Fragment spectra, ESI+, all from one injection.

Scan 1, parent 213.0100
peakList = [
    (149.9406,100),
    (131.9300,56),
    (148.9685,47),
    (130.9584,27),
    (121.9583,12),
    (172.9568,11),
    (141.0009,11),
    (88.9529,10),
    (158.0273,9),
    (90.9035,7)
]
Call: Likely inorganic or metal-containing ion. Retention 4.6 min.

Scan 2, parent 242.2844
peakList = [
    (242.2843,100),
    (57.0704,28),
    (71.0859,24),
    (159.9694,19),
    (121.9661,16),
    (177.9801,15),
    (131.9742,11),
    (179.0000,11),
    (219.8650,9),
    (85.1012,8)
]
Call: Composition C16H36N+; not identified further. Retention 4.7 min.

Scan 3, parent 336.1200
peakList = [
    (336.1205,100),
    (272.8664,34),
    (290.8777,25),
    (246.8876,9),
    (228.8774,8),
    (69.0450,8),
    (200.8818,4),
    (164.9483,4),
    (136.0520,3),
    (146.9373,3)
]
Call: Composition C18H19NNaO4+; not identified further. This ion alone may not settle the call. Retention 4.7 min.

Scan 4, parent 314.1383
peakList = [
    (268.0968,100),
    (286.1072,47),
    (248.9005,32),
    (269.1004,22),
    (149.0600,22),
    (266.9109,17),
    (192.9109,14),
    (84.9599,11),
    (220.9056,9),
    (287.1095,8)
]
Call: Likely Coumarin 314, CCOC(=O)c1cc2cc3c4c(c2oc1=O)CCCN4CCC3 (C18H19NO4, [M+H]+). Class: Coumarins and derivatives. This scan alone may not settle the call. Retention 4.7 min.
Ranked candidates for C18H19NO4 [M+H]+: Coumarin 314, CCOC(=O)c1cc2cc3c4c(c2oc1=O)CCCN4CCC3 0.79; something else 0.21
Annotated peaks: m/z 149.0600 C9H9O2+; m/z 268.0968 C16H14NO3+; m/z 286.1072 C16H16NO4+

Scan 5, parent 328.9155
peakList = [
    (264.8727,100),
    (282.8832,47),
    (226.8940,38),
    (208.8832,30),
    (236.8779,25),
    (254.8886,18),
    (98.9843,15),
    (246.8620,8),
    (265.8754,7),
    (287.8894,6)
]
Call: Likely inorganic or metal-containing ion. Retention 4.7 min.

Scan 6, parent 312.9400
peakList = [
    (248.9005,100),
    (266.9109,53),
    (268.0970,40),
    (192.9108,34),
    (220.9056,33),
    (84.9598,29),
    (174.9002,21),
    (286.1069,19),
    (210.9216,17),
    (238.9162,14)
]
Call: Likely inorganic or metal-containing ion. Retention 4.7 min.

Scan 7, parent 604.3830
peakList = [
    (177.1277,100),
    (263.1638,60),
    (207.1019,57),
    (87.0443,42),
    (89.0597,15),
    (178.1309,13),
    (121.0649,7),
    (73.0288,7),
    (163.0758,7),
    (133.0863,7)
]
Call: Likely Cc1cc(CCC(=O)OCCOCCOCCOC(=O)CCc2cc(C)c(O)c(C(C)(C)C)c2)cc(C(C)(C)C)c1O (C34H50O8, [M+NH4]+). Class: Benzene and substituted derivatives. Retention 4.8 min.
Ranked candidates for C34H50O8 [M+NH4]+: Cc1cc(CCC(=O)OCCOCCOCCOC(=O)CCc2cc(C)c(O)c(C(C)(C)C)c2)cc(C(C)(C)C)c1O 0.85; something else 0.15
Annotated peaks: m/z 73.0288 C3H5O2+; m/z 87.0443 C4H7O2+; m/z 121.0649 C8H9O+; m/z 163.0758 C10H11O2+; m/z 177.1277 C12H17O+; m/z 207.1019 C12H15O3+; m/z 263.1638 C16H23O3+

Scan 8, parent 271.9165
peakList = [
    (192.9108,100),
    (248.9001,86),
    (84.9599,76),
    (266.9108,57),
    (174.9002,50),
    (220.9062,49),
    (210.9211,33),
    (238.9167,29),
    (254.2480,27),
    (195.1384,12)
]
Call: Likely inorganic or metal-containing ion. Retention 4.8 min.

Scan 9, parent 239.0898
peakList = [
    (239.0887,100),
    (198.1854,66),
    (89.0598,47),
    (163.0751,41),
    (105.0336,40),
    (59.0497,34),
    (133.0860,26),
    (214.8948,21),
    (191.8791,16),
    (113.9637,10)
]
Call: Ion formula probably C10H16NaO5+. This ion alone may not settle the call. Retention 4.8 min.
Annotated peaks: m/z 59.0497 C3H7O+; m/z 89.0598 C4H9O2+; m/z 105.0336 C7H5O+; m/z 133.0860 C6H13O3+; m/z 163.0751 C10H11O2+; m/z 239.0887 C10H16NaO5+ (precursor)

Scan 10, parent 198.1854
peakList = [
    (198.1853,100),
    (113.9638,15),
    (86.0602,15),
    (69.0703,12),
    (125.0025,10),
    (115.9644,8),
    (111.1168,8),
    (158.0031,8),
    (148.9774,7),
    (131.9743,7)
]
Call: Ion formula probably C12H24NO+. Retention 4.8 min.

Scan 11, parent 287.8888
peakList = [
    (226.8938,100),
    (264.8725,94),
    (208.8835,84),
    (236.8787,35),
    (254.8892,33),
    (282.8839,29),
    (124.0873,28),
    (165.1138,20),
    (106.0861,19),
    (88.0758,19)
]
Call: Likely inorganic or metal-containing ion. Retention 4.8 min.

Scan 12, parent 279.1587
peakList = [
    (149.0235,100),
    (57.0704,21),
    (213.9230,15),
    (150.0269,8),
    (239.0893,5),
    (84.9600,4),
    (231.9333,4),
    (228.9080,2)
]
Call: Ion C16H23O4+, likely [M+H]+ of C16H22O4; structure open. Class: Benzene and substituted derivatives. Retention 4.8 min.
Ranked candidates for C16H22O4 [M+H]+: Dibutyl phthalate, CCCCOC(=O)c1ccccc1C(=O)OCCCC 0.30; Diisobutyl phthalate, CC(C)COC(=O)c1ccccc1C(=O)OCC(C)C 0.06; something else 0.64
Annotated peaks: m/z 57.0704 C4H9+; m/z 149.0235 C8H5O3+

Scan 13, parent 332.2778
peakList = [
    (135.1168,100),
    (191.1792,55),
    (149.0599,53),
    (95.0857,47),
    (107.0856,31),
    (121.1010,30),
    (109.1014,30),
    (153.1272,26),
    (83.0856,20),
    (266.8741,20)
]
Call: Ion C18H38NO4+, likely [M+NH4]+ of C18H34O4; structure open. Retention 4.8 min.
Ranked candidates for C18H34O4 [M+NH4]+: CC(C)CC(C)(C#CC(C)(CC(C)C)OCCO)OCCO 0.29; something else 0.71
Annotated peaks: m/z 83.0856 C6H11+; m/z 95.0857 C7H11+; m/z 107.0856 C8H11+; m/z 109.1014 C8H13+; m/z 121.1010 C9H13+; m/z 135.1168 C10H15+; m/z 153.1272 C10H17O+

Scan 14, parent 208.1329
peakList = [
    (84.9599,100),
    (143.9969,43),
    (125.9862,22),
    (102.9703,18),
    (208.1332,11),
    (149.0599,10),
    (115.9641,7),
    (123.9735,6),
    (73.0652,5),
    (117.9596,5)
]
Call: Ion formula probably C12H18NO2+. The call may need more than this one scan. Some main peaks are unassigned, so the spectrum may be mixed. Retention 4.8 min.

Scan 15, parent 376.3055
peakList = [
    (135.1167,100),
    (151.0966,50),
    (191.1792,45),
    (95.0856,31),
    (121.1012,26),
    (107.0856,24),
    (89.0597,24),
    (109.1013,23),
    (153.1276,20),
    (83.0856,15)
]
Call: Ion C20H42NO5+, likely [M+NH4]+ of C20H38O5; structure open. Retention 4.9 min.
Annotated peaks: m/z 83.0856 C6H11+; m/z 95.0856 C7H11+; m/z 107.0856 C8H11+; m/z 109.1013 C8H13+; m/z 121.1012 C9H13+; m/z 135.1167 C10H15+; m/z 151.0966 C6H15O4+; m/z 153.1276 C10H17O+; m/z 191.1792 C14H23+

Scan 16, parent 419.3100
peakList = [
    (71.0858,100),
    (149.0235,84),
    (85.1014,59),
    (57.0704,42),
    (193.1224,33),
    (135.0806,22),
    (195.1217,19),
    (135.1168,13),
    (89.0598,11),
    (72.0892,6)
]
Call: By mass alone: 135.1168 C10H15+, 89.0598 C4H9O2+, 85.1014 C6H13+, 71.0858 C5H11+, 57.0704 C4H9+. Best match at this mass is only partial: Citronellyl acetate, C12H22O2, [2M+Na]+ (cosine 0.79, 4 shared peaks). Retention 4.9 min.

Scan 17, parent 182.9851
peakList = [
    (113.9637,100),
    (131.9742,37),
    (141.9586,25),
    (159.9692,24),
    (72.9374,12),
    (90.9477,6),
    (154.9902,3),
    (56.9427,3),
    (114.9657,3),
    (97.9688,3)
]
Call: Likely inorganic or metal-containing ion. Retention 4.9 min.

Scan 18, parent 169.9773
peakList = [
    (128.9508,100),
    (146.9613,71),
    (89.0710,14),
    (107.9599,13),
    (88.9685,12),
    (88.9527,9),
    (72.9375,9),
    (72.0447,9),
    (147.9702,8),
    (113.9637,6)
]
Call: Likely metal adduct ion. Retention 4.9 min.

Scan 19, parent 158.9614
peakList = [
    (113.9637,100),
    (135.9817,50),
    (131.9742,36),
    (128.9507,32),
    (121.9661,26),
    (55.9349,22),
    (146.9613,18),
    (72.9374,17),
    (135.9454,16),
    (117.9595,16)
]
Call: Likely inorganic or metal-containing ion. Retention 4.9 min.

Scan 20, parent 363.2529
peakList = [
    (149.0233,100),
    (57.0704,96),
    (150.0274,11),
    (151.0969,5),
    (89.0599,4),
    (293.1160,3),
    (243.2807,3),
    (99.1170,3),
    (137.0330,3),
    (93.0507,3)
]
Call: Tentatively Diheptyl phthalate, CCCCCCCOC(=O)c1ccccc1C(=O)OCCCCCCC or a related isomer (C22H34O4, [M+H]+). Class: Benzene and substituted derivatives. Retention 4.9 min.
Ranked candidates for C22H34O4 [M+H]+: Diisoheptyl phthalate, CC(C)CCCCOC(=O)c1ccccc1C(=O)OCCCCC(C)C 0.30; Diheptyl phthalate, CCCCCCCOC(=O)c1ccccc1C(=O)OCCCCCCC 0.13; bis(4,4-dimethylpentyl) benzene-1,2-dicarboxylate, CC(C)(C)CCCOC(=O)c1ccccc1C(=O)OCCCC(C)(C)C 0.08; bis(2-ethylpentyl) benzene-1,2-dicarboxylate, CCCC(CC)COC(=O)c1ccccc1C(=O)OCC(CC)CCC 0.05; bis(4-methylhexyl) benzene-1,2-dicarboxylate, CCC(C)CCCOC(=O)c1ccccc1C(=O)OCCCC(C)CC 0.05; something else 0.39
Annotated peaks: m/z 57.0704 C4H9+; m/z 149.0233 C8H5O3+; m/z 151.0969 C6H15O4+

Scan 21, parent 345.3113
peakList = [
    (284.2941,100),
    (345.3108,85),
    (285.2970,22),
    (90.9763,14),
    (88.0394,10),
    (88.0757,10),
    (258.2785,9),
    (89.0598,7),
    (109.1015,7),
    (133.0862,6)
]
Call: Ion formula probably C22H42NaO+. This ion alone may not settle the call. Some main peaks are unassigned, so the spectrum may be mixed. Retention 4.9 min.

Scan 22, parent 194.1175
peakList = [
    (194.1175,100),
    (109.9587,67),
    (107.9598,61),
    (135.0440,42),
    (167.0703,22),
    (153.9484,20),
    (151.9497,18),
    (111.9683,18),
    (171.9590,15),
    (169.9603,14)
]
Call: Ion C11H16NO2+, likely [M+H]+ of C11H15NO2; structure open. Some main peaks are unassigned, so the spectrum may be mixed. Retention 4.9 min.

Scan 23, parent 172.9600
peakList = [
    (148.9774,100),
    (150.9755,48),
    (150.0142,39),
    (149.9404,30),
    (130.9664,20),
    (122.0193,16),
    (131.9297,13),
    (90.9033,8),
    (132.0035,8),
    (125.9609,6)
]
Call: Likely inorganic or metal-containing ion. Retention 4.9 min.

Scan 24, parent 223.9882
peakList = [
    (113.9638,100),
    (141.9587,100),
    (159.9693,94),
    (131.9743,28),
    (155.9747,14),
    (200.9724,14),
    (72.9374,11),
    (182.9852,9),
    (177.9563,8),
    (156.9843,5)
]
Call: Likely inorganic or metal-containing ion. Retention 4.9 min.

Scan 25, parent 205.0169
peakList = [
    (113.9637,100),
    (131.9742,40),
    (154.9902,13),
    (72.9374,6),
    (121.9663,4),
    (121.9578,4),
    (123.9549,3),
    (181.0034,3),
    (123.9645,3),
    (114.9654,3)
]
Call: Likely inorganic or metal-containing ion. Retention 4.9 min.

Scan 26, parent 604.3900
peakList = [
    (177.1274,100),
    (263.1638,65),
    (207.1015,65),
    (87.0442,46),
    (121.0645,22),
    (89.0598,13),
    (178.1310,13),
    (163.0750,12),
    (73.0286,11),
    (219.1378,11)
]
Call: Likely Cc1cc(CCC(=O)OCCOCCOCCOC(=O)CCc2cc(C)c(O)c(C(C)(C)C)c2)cc(C(C)(C)C)c1O (C34H50O8, [M+NH4]+). Class: Benzene and substituted derivatives. Retention 4.9 min.
Ranked candidates for C34H50O8 [M+NH4]+: Cc1cc(CCC(=O)OCCOCCOCCOC(=O)CCc2cc(C)c(O)c(C(C)(C)C)c2)cc(C(C)(C)C)c1O 0.85; something else 0.15
Annotated peaks: m/z 73.0286 C3H5O2+; m/z 87.0442 C4H7O2+; m/z 121.0645 C8H9O+; m/z 163.0750 C10H11O2+; m/z 177.1274 C12H17O+; m/z 207.1015 C12H15O3+; m/z 219.1378 C14H19O2+; m/z 263.1638 C16H23O3+

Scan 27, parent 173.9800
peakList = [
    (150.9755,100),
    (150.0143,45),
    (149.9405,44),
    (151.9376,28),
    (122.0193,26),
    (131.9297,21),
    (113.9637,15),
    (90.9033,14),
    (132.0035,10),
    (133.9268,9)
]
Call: Likely inorganic or metal-containing ion. Retention 4.9 min.

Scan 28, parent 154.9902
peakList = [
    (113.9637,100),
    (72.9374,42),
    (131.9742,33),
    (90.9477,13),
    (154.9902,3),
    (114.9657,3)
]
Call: Likely inorganic or metal-containing ion. Retention 4.9 min.

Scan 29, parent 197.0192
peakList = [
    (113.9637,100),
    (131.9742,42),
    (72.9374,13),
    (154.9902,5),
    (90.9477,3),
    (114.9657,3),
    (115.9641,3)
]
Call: Likely inorganic or metal-containing ion. Retention 4.9 min.

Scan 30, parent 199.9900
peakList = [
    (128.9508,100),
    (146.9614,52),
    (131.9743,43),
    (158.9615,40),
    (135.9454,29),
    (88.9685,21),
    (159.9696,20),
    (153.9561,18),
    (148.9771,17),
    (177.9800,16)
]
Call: Likely inorganic or metal-containing ion. Retention 5.0 min.

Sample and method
Instrument: Q Exactive
Run details: run type: blank
Dataset: ONR RatStudy
